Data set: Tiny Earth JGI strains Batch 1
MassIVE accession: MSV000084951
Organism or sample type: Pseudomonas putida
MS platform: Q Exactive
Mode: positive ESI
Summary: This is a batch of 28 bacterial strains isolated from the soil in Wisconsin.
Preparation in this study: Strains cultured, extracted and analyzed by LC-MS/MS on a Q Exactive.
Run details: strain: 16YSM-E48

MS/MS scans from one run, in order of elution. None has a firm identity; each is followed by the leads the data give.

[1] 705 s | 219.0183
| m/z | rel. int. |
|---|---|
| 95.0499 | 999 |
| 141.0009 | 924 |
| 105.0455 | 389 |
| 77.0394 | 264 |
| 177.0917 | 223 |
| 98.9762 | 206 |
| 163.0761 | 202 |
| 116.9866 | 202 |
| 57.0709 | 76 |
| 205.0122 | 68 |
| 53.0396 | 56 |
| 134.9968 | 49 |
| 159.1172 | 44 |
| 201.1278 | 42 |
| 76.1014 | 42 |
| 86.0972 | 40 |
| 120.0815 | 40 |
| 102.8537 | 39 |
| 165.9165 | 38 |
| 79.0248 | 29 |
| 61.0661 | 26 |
Low-mass fragments fit 105.0455 C6H5N2+. No formula scored well. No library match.

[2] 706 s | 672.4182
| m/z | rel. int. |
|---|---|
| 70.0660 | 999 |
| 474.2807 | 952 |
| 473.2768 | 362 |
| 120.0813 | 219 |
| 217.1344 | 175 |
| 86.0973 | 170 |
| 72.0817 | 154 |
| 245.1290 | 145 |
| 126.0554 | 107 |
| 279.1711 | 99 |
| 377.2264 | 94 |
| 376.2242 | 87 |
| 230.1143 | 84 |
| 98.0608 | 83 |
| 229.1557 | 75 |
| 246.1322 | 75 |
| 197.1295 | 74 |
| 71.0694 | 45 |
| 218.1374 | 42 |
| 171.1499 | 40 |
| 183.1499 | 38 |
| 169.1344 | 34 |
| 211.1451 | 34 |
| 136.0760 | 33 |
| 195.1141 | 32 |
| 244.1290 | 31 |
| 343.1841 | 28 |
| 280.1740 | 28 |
Low-mass fragments fit 126.0554 C6H8NO2+, 120.0813 C8H10N+, 98.0608 C5H8NO+. No formula scored well. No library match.

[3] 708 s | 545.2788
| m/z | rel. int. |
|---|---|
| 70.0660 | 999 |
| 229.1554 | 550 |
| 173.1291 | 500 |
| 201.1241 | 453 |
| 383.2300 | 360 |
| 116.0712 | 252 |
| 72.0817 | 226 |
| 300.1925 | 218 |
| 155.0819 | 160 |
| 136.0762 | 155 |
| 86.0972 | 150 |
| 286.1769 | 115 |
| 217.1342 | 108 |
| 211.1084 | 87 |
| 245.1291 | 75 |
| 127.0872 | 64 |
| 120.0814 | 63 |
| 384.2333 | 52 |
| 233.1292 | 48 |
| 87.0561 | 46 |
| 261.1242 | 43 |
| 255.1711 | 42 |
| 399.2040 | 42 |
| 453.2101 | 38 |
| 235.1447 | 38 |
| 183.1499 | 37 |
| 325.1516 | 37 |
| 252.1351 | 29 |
Low-mass fragments fit 173.1291 C8H17N2O2+, 155.0819 C7H11N2O2+, 136.0762 C8H10NO+, 127.0872 C6H11N2O+, 120.0814 C8H10N+, 116.0712 C5H10NO2+, 86.0972 C5H12N+. No formula scored well. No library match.

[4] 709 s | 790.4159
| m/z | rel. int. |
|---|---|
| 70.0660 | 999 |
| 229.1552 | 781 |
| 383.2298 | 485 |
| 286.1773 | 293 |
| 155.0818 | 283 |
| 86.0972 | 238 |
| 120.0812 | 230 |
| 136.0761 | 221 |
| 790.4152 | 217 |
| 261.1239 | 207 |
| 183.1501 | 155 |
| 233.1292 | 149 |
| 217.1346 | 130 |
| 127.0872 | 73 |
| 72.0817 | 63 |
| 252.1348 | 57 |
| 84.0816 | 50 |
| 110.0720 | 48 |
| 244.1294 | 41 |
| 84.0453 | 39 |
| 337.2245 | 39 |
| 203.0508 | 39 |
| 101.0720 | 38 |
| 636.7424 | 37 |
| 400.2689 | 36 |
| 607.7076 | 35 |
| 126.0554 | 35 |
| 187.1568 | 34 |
[M+H]+ of C41H55N7O9; a weak lead is CCC(C)C(NC(=O)C1CCCN1C(=O)CNC(=O)C1CCCN1C(=O)C(Cc1ccccc1)NC(=O)C1CCCN1C(=O)C(N)Cc1ccc(O)cc1)C(=O)O or something close to it. Confidence 0.69.
Candidates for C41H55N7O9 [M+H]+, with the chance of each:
  CCC(C)C(NC(=O)C1CCCN1C(=O)CNC(=O)C1CCCN1C(=O)C(Cc1ccccc1)NC(=O)C1CCCN1C(=O)C(N)Cc1ccc(O)cc1)C(=O)O 0.69
  CC(C)CC(NC(=O)C1CCCN1C(=O)CNC(=O)C1CCCN1C(=O)C(Cc1ccccc1)NC(=O)C1CCCN1C(=O)C(N)Cc1ccc(O)cc1)C(=O)O (in silico) 0.03
  other 0.28
Peak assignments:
  790.4152 precursor
  286.1773 C13H24N3O4+
  261.1239 C14H17N2O3+
  252.1348 C12H18N3O3+
  244.1294 C10H18N3O4+
  233.1292 C13H17N2O2+
  229.1552 C11H21N2O3+
  217.1346 C13H17N2O+
  183.1501 C10H19N2O+
  155.0818 C7H11N2O2+
  136.0761 C8H10NO+
  127.0872 C6H11N2O+
  120.0812 C8H10N+
  110.0720 C5H8N3+
  86.0972 C5H12N+
  84.0816 C5H10N+
  72.0817 C4H10N+
  70.0660 C4H8N+

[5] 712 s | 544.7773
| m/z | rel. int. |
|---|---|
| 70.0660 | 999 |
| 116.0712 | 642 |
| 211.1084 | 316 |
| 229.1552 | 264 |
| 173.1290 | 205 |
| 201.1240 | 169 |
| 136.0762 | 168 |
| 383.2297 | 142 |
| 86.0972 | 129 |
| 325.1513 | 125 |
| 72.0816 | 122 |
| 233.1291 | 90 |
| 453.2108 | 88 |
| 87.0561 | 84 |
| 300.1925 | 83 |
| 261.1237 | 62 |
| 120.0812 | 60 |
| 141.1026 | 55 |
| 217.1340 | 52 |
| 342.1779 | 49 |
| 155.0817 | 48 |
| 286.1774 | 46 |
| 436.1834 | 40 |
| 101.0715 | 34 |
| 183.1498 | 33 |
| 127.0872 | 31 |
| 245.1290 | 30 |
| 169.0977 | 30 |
Low-mass fragments fit 173.1290 C8H17N2O2+, 141.1026 C7H13N2O+, 136.0762 C8H10NO+, 120.0812 C8H10N+, 116.0712 C5H10NO2+, 87.0561 C3H7N2O+, 86.0972 C5H12N+. No formula scored well. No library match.

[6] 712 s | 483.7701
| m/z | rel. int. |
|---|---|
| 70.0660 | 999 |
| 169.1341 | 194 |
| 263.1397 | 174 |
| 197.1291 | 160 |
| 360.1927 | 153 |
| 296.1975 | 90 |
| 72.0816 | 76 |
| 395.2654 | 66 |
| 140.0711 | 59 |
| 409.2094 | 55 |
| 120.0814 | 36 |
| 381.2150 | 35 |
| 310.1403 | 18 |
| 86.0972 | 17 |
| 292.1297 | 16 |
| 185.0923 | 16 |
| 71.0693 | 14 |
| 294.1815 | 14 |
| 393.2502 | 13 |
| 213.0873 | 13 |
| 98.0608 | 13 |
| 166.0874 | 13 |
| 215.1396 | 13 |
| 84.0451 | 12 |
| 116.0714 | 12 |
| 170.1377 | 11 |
Low-mass fragments fit 169.1341 C9H17N2O+, 140.0711 C7H10NO2+. No formula scored well. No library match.

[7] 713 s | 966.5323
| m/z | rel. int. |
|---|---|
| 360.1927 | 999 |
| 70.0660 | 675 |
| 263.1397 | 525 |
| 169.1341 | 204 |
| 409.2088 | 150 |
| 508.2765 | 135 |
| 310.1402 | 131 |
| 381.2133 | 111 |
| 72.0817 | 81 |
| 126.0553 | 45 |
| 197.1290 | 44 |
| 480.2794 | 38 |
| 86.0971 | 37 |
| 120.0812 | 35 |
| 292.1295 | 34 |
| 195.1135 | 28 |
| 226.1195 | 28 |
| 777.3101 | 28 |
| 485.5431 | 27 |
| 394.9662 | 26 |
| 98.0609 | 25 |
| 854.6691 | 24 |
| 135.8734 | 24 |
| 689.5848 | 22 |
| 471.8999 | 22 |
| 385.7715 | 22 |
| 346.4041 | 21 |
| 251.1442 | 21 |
Ion C48H72N9O12+, likely [M+H]+ of C48H71N9O12; structure open. Confidence 0.75.
Peak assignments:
  381.2133 C17H33O9+
  360.1927 C19H26N3O4+
  310.1402 C14H20N3O5+
  263.1397 C14H19N2O3+
  197.1290 C10H17N2O2+
  169.1341 C9H17N2O+
  126.0553 C6H8NO2+
  72.0817 C4H10N+
  70.0660 C4H8N+

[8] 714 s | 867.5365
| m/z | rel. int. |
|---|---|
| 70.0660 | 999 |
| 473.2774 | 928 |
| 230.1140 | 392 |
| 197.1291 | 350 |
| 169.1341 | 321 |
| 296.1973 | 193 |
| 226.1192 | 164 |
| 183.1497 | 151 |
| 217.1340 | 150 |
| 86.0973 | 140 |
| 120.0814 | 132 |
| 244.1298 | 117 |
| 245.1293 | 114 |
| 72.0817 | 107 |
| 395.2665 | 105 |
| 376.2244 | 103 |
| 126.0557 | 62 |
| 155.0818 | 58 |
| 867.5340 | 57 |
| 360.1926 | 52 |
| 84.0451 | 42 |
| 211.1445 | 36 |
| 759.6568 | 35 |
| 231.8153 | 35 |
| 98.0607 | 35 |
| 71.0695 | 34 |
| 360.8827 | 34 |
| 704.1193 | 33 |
Ion C45H71N8O9+, likely [M+H]+ of C45H70N8O9; structure open. Likely class: Polypeptides. Confidence 0.83.
Peak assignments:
  867.5340 precursor
  376.2244 C20H30N3O4+
  360.1926 C19H26N3O4+
  296.1973 C15H26N3O3+
  245.1293 C14H17N2O2+
  244.1298 C10H18N3O4+
  230.1140 C9H16N3O4+
  226.1192 C10H16N3O3+
  217.1340 C13H17N2O+
  197.1291 C10H17N2O2+
  183.1497 C10H19N2O+
  169.1341 C9H17N2O+
  155.0818 C7H11N2O2+
  126.0557 C6H8NO2+
  120.0814 C8H10N+
  86.0973 C5H12N+
  84.0451 C4H6NO+
  72.0817 C4H10N+
  70.0660 C4H8N+

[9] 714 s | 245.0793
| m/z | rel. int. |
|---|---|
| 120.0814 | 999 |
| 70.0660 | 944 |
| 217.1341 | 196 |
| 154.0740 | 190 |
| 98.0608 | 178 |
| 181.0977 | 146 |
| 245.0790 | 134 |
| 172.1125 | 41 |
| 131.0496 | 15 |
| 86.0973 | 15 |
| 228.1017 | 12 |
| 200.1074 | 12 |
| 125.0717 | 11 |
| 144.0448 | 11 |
Low-mass fragments fit 98.0608 C5H8NO+. No formula scored well. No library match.

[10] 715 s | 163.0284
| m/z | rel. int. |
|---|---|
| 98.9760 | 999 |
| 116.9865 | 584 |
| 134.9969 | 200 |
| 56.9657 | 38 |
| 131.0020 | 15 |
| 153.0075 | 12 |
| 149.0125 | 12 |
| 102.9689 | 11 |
Likely inorganic or metal-containing ion. Confidence 0.80.

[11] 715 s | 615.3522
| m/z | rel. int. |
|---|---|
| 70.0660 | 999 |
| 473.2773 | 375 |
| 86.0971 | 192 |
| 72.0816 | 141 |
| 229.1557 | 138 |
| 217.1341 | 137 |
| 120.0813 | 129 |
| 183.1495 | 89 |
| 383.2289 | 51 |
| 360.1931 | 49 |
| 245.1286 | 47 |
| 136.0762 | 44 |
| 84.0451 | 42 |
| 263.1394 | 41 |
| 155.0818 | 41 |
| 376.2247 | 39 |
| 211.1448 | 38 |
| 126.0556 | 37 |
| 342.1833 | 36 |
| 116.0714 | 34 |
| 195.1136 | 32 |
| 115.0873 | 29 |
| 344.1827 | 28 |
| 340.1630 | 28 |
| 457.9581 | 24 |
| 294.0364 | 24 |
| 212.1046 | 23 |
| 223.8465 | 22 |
Tentative composition C31H47N6O7+. Confidence 0.59.
Peak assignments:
  473.2773 C25H37N4O5+
  360.1931 C19H26N3O4+
  263.1394 C14H19N2O3+
  245.1286 C14H17N2O2+
  229.1557 C11H21N2O3+
  217.1341 C13H17N2O+
  183.1495 C10H19N2O+
  155.0818 C7H11N2O2+
  136.0762 C8H10NO+
  120.0813 C8H10N+
  86.0971 C5H12N+
  84.0451 C4H6NO+
  72.0816 C4H10N+
  70.0660 C4H8N+

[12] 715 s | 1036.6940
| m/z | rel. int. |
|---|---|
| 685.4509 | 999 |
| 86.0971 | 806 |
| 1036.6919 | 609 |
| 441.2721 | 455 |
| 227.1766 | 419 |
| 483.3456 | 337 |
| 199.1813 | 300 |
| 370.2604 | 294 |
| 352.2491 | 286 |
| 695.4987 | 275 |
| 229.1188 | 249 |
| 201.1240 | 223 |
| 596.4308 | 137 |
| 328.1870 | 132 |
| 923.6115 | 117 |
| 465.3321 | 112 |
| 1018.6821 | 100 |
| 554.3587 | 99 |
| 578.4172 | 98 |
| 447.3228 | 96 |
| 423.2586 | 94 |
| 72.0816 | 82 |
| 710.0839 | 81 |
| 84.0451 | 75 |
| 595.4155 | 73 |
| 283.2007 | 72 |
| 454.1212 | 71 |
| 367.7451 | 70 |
[M+H]+ of C53H93N7O13; a weak lead is CCC(C)CCCCCCCC1CC(=O)NC(CCC(=O)OC)C(=O)NC(CC(C)C)C(=O)NC(CC(C)C)C(=O)NC(C(C)C)C(=O)NC(CC(=O)O)C(=O)NC(CC(C)C)C(=O)NC(CC(C)C)C(=O)O1 or something close to it. Likely class: Peptidomimetics. This scan alone may not settle the call. Confidence 0.51.
Peak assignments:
  1036.6919 precursor
  1018.6821 C53H92N7O12+ loss of H2O
  447.3228 C26H43N2O4+
  423.2586 C16H35N6O7+
  352.2491 C20H34NO4+
  229.1188 C10H17N2O4+
  227.1766 C12H23N2O2+
  201.1240 C9H17N2O3+
  199.1813 C11H23N2O+
  86.0971 C5H12N+
  84.0451 C4H6NO+
  72.0816 C4H10N+

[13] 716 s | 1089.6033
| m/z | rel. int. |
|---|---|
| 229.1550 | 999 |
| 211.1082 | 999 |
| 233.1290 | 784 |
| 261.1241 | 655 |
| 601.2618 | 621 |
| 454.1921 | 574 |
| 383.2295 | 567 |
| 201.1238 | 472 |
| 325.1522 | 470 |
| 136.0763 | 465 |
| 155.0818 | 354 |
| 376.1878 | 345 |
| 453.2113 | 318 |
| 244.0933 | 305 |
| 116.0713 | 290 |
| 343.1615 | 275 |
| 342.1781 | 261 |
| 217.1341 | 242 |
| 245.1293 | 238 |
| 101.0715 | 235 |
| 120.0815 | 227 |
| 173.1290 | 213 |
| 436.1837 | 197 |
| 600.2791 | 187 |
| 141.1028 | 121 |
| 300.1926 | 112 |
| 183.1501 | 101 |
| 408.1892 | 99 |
[M+H]+ of C55H80N10O13; a weak lead is CCC(C)C(NC(=O)C1CCCN1C(=O)CNC(=O)C1CCCN1C(=O)C(Cc1ccccc1)NC(=O)C1CCCN1C(=O)C(Cc1ccc(O)cc1)NC(=O)C(NC(=O)C(CC(C)C)NC(=O)C(N)CO)C(C)C)C(=O)O or something close to it. Confidence 0.51.
Peak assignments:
  376.1878 C19H26N3O5+
  300.1926 C14H26N3O4+
  261.1241 C14H17N2O3+
  245.1293 C14H17N2O2+
  244.0933 C9H14N3O5+
  233.1290 C13H17N2O2+
  229.1550 C11H21N2O3+
  217.1341 C13H17N2O+
  211.1082 C10H15N2O3+
  201.1238 C9H17N2O3+
  183.1501 C10H19N2O+
  173.1290 C8H17N2O2+
  155.0818 C7H11N2O2+
  141.1028 C7H13N2O+
  136.0763 C8H10NO+
  120.0815 C8H10N+
  116.0713 C5H10NO2+
  101.0715 C4H9N2O+

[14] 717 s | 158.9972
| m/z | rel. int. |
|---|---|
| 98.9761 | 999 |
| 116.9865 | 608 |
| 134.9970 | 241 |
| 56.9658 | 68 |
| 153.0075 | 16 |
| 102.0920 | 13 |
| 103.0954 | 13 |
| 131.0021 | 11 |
Likely inorganic or metal-containing ion. Confidence 0.80.

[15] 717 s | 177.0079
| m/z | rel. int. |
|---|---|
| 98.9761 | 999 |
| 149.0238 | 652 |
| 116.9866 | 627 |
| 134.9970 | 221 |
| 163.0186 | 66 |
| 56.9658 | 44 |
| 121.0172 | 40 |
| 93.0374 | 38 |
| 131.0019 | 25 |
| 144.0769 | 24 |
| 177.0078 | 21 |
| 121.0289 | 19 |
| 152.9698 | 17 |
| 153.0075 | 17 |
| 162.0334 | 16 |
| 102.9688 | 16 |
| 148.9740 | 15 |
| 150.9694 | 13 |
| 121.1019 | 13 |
Probably not a sample metabolite as such: calcium adduct ion, CaC4H9O5+. Confidence 0.91.
